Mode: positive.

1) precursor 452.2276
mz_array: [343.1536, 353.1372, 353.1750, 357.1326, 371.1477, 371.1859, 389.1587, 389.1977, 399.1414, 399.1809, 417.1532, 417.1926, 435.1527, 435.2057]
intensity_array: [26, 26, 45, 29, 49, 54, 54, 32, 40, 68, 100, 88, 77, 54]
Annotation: Ion C23H34NO8+, likely [M+NH4]+ of C23H30O8; structure open. Elutes at 5.9 min.

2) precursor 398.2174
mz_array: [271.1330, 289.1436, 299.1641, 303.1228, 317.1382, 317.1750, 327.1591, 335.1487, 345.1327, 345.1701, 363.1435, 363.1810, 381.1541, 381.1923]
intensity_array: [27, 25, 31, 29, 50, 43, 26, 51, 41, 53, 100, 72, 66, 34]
assignment: ["C17H19O3+", "C17H21O4+", "C19H23O3+ (CH9NO4 lost)", "C17H19O5+ (C3H13NO2 lost)", "C18H21O5+ (C2H11NO2 lost)", "C19H25O4+ (CH7NO3 lost)", "C20H23O4+ (H9NO3 lost)", "C18H23O6+ (C2H9NO lost)", null, "C20H25O5+ (2 H2O + NH3 lost)", null, "C20H27O6+ (H2O + NH3 lost)", null, "C20H29O7+ (NH3 lost)"]
Annotation: Ion C20H32NO7+, likely [M+NH4]+ of C20H28O7; structure open. Elutes at 6.0 min.

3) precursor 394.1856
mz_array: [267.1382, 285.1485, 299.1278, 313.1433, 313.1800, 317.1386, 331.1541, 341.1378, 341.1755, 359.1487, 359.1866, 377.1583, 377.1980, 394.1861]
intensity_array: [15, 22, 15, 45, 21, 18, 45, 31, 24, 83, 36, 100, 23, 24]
assignment: ["C18H19O2+", "C18H21O3+", "C18H19O4+ (C2H9NO3 lost)", "C19H21O4+ (CH7NO3 lost)", null, "C18H21O5+ (C2H7NO2 lost)", "C19H23O5+ (CH5NO2 lost)", "C20H21O5+ (2 H2O + NH3 lost)", null, "C20H23O6+ (H2O + NH3 lost)", null, null, null, "C20H28NO7+ (precursor)"]
Annotation: Ion C20H28NO7+, likely [M+NH4]+ of C20H24O7; structure open. Elutes at 6.2 min.

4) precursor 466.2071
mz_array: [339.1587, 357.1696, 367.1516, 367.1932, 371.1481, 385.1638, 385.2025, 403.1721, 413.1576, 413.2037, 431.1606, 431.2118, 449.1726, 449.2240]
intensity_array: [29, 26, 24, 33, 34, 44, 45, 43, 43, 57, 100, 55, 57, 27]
assignment: ["C21H23O4+", "C21H25O5+", null, null, "C21H23O6+ (C2H9NO3 lost)", "C22H25O6+ (CH7NO3 lost)", null, null, null, "C20H31NO8+•", null, null, null, null]
Annotation: Ion formula probably C23H32NO9+. Elutes at 6.4 min.

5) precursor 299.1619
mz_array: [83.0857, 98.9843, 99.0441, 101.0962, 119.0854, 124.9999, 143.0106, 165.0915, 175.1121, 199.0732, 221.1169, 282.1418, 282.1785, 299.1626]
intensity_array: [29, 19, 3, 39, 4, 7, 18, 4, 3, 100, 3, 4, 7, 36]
assignment: ["C6H11+", "H4O4P+", null, "C6H13O+", null, "C2H6O4P+", "C2H8O5P+", null, null, "C6H16O5P+", null, null, null, "C12H28O6P+ (precursor)"]
Annotation: [M+H]+ of C12H27O6P, probably Bis(2-butoxyethyl) hydrogen phosphate, CCCCOCCOP(=O)(O)OCCOCCCC. Class: Organic phosphoric acids and derivatives. Elutes at 6.5 min.
Candidates for C12H27O6P [M+H]+, with the chance of each: Bis(2-butoxyethyl) hydrogen phosphate, CCCCOCCOP(=O)(O)OCCOCCCC, p=0.76; none of these, p=0.24

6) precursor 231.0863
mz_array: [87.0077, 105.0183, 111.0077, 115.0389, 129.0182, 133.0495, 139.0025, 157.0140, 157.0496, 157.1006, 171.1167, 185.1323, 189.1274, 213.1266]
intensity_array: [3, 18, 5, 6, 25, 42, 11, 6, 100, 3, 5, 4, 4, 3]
assignment: [null, "C3H5O4+", "C5H3O3+", "C5H7O3+", "C5H5O4+", "C5H9O4+ (C5H6O2 lost)", null, "C6H5O5+ (C4H10O lost)", "C7H9O4+ (C3H6O2 lost)", null, null, null, null, null]
Annotation: Ion C10H15O6+, likely [M+H]+ of C10H14O6; structure open. Elutes at 6.8 min.

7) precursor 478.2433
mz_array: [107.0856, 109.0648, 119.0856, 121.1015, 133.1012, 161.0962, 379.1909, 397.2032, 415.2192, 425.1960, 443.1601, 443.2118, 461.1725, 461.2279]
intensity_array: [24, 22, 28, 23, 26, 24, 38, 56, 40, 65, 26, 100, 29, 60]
assignment: ["C8H11+", "C7H9O+", "C9H11+", "C9H13+", "C10H13+", "C11H13O+", "C24H27O4+ (CH9NO4 lost)", null, "C20H33NO8+•", "C25H29O6+ (2 H2O + NH3 lost)", null, null, null, null]
Annotation: The ion is C25H36NO8+. Elutes at 7.1 min.

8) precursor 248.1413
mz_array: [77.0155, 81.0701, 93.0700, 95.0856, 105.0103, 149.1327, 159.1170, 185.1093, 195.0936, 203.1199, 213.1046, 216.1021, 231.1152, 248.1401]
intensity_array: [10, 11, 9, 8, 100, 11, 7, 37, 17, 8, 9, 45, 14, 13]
assignment: ["C3H6Cl+", "C6H9+", "C7H9+", "C7H11+", "C4H6ClO+", "C11H17+ (CH6ClNO2 lost)", null, "C11H18Cl+ (CH5NO2 lost)", "C12H16Cl+ (2 H2O + NH3 lost)", "C11H20ClO+ (CH3NO lost)", "C12H18ClO+ (H2O + NH3 lost)", null, "C12H20ClO2+ (NH3 lost)", "C12H23ClNO2+ (precursor)"]
Annotation: Ion formula probably C12H23ClNO2+. Elutes at 7.2 min.

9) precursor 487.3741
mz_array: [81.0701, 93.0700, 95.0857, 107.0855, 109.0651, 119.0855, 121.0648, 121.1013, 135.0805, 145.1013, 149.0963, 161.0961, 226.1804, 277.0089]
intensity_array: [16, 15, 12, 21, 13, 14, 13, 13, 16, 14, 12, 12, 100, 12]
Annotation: Candidate ion formulas, none certain: C26H51N2O6+, score 0.60. Under C26H51N2O6+: main product ions: 226.1804 C13H24NO2+, 161.0961 C11H13O+, 149.0963 C10H13O+, 145.1013 C11H13+, 135.0805 C9H11O+, 121.1013 C9H13+, 121.0648 C8H9O+, 119.0855 C9H11+, 109.0651 C7H9O+, 107.0855 C8H11+, 95.0857 C7H11+, 93.0700 C7H9+, 81.0701 C6H9+. Elutes at 7.2 min.

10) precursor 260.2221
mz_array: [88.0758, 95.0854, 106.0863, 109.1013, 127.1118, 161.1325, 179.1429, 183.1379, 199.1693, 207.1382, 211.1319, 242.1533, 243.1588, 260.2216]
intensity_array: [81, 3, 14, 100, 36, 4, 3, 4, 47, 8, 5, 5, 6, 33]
assignment: ["C4H10NO+", null, "C4H12NO2+", "C8H13+", "C8H15O+", null, null, null, "C12H23O2+ (C2H7NO lost)", null, null, null, null, "C14H30NO3+ (precursor)"]
Annotation: Ion C14H30NO3+, likely [M+H]+ of C14H29NO3; structure open. Elutes at 7.3 min.
Candidates for C14H29NO3 [M+H]+, with the chance of each: N,N-bis(2-hydroxyethyl)decanamide, CCCCCCCCCC(=O)N(CCO)CCO, p=0.37; 2-(2-hydroxyethylamino)ethyl decanoate, CCCCCCCCCC(=O)OCCNCCO, p=0.08; none of these, p=0.55

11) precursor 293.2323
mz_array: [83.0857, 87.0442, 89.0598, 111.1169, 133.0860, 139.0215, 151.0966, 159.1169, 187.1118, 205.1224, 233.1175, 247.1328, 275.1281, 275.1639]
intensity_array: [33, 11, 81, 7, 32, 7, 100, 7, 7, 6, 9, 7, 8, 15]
assignment: ["C6H11+", "C4H7O2+", "C4H9O2+", "C8H15+", "C6H13O3+", null, "C6H15O4+", "C12H15+", null, null, null, null, null, null]
Annotation: Tentatively 2-[2-[2-(2-heptoxyethoxy)ethoxy]ethoxy]ethanol, CCCCCCCOCCOCCOCCOCCO or a related isomer (C15H32O5, [M+H]+). Elutes at 7.4 min.

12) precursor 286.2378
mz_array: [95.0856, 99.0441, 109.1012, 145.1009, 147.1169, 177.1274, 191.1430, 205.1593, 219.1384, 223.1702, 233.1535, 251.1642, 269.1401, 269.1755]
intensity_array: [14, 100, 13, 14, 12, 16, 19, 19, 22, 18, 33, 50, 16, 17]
assignment: ["C7H11+", "C5H7O2+", "C8H13+", "C11H13+", "C11H15+", null, "C13H19O+ (C3H13NO2 lost)", "C14H21O+ (C2H11NO2 lost)", null, "C14H23O2+ (C2H9NO lost)", null, null, null, null]
Annotation: Ion C16H32NO3+, likely [M+NH4]+ of C16H28O3; structure open. Elutes at 7.6 min.

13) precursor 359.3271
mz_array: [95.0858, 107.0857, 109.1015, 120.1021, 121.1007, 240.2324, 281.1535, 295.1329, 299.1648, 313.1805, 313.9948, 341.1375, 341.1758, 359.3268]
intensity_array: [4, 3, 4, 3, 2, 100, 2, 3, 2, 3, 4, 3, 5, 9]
assignment: [null, null, "C8H13+", null, null, "C15H30NO+", null, null, null, null, null, null, null, "C20H43N2O3+ (precursor)"]
Annotation: Tentatively CCCCCCCCCCCC(=O)NCCC[N+](C)(C)CC(O)CO or a related isomer (C20H43N2O3, [M]+). Elutes at 7.7 min.
Candidates for C20H43N2O3 [M]+, with the chance of each: CCCCCCCCCCCC(=O)NCCC[N+](C)(C)CC(O)CO, p=0.52; none of these, p=0.48

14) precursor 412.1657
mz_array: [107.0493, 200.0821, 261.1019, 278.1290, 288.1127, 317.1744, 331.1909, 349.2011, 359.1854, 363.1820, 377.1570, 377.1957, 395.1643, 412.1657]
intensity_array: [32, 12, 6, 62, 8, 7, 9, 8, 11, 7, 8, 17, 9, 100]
assignment: ["C7H7O+ hydroxybenzyl", "C11H10N3O+", "C17H13N2O+", "C17H16N3O+", "C18H14N3O+", null, null, null, null, null, null, null, "C25H21N3O2+•", "C25H22N3O3+ (precursor)"]
Annotation: Best structure, with high confidence: Coelenteramide, O=C(Cc1ccc(O)cc1)Nc1ncc(-c2ccc(O)cc2)nc1Cc1ccccc1 (C25H21N3O3, [M+H]+). A better scan would help confirm this. Elutes at 7.8 min.
Candidates for C25H21N3O3 [M+H]+, with the chance of each: Coelenteramide, O=C(Cc1ccc(O)cc1)Nc1ncc(-c2ccc(O)cc2)nc1Cc1ccccc1, p=0.92; none of these, p=0.08

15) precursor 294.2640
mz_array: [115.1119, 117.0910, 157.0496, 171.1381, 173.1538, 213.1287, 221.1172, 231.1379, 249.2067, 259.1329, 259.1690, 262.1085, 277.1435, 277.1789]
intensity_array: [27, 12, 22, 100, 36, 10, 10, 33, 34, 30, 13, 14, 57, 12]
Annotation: Neutral losses: C2H7N to 249.2067. Elutes at 8.0 min.

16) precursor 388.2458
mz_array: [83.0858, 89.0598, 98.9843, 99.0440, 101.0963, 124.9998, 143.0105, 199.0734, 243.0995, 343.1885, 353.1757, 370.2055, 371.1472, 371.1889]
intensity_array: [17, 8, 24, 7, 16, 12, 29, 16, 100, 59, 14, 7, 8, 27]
assignment: ["C6H11+", "C4H9O2+", "H4O4P+", "C5H7O2+", "C6H13O+", "C2H6O4P+", "C2H8O5P+", "C6H16O5P+", "C8H20O6P+", "C14H32O7P+ (C2H7N lost)", null, null, null, null]
Annotation: Ion C16H39NO7P+, likely [M+NH4]+ of C16H35O7P; structure open. Elutes at 8.1 min.

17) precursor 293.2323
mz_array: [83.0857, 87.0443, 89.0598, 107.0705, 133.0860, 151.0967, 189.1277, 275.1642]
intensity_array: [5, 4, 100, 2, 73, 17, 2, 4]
assignment: ["C6H11+", "C4H7O2+", "C4H9O2+", null, "C6H13O3+", "C6H15O4+", null, null]
Annotation: Tentatively 2-[2-[2-(2-heptoxyethoxy)ethoxy]ethoxy]ethanol, CCCCCCCOCCOCCOCCOCCO or a related isomer (C15H32O5, [M+H]+). Elutes at 8.1 min.

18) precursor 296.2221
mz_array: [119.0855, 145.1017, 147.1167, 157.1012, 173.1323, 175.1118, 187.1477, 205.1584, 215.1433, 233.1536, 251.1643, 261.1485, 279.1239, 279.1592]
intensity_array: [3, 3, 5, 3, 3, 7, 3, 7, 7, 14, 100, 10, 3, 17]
assignment: [null, null, "C11H15+", null, null, null, null, "C14H21O+ (C3H9NO2 lost)", "C15H19O+ (C2H11NO2 lost)", "C15H21O2+ (C2H9NO lost)", "C15H23O3+ (C2H7N lost)", null, null, null]
Annotation: Ion C17H30NO3+, likely [M+NH4]+ of C17H26O3; structure open. Elutes at 8.2 min.

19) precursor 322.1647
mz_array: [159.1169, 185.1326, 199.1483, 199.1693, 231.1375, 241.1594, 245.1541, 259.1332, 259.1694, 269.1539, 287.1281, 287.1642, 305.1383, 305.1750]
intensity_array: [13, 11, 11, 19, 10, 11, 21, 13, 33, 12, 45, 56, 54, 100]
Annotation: Ion C17H24NO5+, likely [M+NH4]+ of C17H20O5; structure open. Elutes at 8.3 min.

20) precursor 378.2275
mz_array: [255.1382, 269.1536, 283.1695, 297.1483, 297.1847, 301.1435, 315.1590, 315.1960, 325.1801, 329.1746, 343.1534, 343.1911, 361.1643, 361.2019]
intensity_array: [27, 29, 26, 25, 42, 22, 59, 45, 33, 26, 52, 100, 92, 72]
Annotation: Neutral losses: NH3 to 361.2019, H2O + NH3 to 343.1911. Elutes at 8.3 min.

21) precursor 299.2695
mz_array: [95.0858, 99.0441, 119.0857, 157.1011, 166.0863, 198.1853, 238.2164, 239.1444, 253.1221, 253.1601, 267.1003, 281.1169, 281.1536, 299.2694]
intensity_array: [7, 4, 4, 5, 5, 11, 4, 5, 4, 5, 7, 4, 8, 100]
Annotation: Low-mass fragments fit 99.0441 C5H7O2+, 95.0858 C7H11+. Elutes at 8.4 min.

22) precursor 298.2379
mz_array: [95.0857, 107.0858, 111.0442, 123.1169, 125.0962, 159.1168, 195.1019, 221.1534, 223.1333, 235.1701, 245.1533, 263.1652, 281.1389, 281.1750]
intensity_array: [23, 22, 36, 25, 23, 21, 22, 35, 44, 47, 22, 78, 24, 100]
assignment: ["C7H11+", "C8H11+", "C6H7O2+", "C9H15+", "C8H13O+", "C12H15+", null, "C14H21O2+ (C3H11NO lost)", null, "C15H23O2+ (C2H9NO lost)", null, null, null, null]
Annotation: Ion formula probably C17H32NO3+. Elutes at 8.5 min.

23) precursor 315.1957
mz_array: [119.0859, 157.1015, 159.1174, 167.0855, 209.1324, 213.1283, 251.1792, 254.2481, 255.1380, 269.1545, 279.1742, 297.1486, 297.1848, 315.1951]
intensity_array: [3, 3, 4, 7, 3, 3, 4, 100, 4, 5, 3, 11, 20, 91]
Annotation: The ion is C20H27O3+. Elutes at 8.7 min.

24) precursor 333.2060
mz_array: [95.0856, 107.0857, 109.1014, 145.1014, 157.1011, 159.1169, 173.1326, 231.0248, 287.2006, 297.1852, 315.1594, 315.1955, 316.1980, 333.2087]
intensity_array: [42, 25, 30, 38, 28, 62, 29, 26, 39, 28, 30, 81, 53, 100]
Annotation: Neutral losses: H2O to 315.1955, 2 H2O to 297.1852, CH2O2 to 287.2006. Low-mass fragments fit 173.1326 C13H17+, 159.1169 C12H15+, 157.1011 C12H13+, 145.1014 C11H13+, 109.1014 C8H13+, 107.0857 C8H11+, 95.0856 C7H11+. Elutes at 8.7 min.

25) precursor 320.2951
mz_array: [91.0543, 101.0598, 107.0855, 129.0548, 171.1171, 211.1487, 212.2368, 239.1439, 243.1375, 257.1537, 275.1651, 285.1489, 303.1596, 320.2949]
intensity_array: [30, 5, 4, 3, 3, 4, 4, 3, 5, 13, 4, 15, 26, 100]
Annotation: Ion formula probably C21H38NO+. Elutes at 8.7 min.

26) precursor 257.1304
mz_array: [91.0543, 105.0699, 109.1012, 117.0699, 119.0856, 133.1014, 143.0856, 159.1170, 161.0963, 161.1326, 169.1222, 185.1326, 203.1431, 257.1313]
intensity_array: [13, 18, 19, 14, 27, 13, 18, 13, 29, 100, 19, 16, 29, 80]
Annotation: Low-mass fragments fit 169.1222 C10H17O2+, 161.1326 C12H17+, 159.1170 C12H15+, 143.0856 C11H11+, 133.1014 C10H13+, 119.0856 C9H11+, 117.0699 C9H9+, 109.1012 C8H13+, 105.0699 C8H9+, 91.0543 C7H7+. Candidate ion formulas, none certain: C14H22ClO2+, score 0.26. Elutes at 8.7 min.

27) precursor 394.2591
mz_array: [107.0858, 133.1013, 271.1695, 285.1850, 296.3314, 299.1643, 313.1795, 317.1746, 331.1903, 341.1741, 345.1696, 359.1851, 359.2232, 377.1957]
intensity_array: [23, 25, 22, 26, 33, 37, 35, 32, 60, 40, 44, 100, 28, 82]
assignment: ["C8H11+", "C10H13+", null, "C19H25O2+", null, "C19H23O3+ (C3H13NO2 lost)", "C20H25O3+ (C2H11NO2 lost)", "C19H25O4+ (C3H11NO lost)", "C20H27O4+ (C2H9NO lost)", null, null, null, "C22H31O4+ (H2O + NH3 lost)", null]
Annotation: Ion C22H36NO5+, likely [M+NH4]+ of C22H32O5; structure open. Elutes at 8.8 min.

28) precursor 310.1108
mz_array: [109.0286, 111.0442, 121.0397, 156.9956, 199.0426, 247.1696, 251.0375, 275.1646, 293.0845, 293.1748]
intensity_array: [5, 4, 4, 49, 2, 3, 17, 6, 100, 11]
assignment: ["C6H5O2+", null, null, "C6H5O3S+", null, null, "C12H11O4S+ (C3H9N lost)", null, "C15H17O4S+ (NH3 lost)", null]
Annotation: [M+NH4]+ of C15H16O4S; probably 4-((4-Isopropoxyphenyl)sulfonyl)phenol, CC(C)Oc1ccc(S(=O)(=O)c2ccc(O)cc2)cc1 or a near isomer. Elutes at 8.8 min.

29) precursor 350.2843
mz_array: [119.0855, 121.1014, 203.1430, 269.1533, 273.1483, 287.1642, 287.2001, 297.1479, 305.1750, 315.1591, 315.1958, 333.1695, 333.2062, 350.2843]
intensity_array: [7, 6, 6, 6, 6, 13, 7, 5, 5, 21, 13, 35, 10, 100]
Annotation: Low-mass fragments fit 121.1014 C9H13+, 119.0855 C9H11+. Elutes at 8.8 min.

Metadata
Source given for the study: Ocean Environmental Samples
MS platform: Q Exactive
Study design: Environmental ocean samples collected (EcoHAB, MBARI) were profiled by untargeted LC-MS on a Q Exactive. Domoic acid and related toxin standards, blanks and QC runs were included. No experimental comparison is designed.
Sample: method: Q Exactive
Study: 220420 EcoHABMBARI0421 EnvMetabOrbi
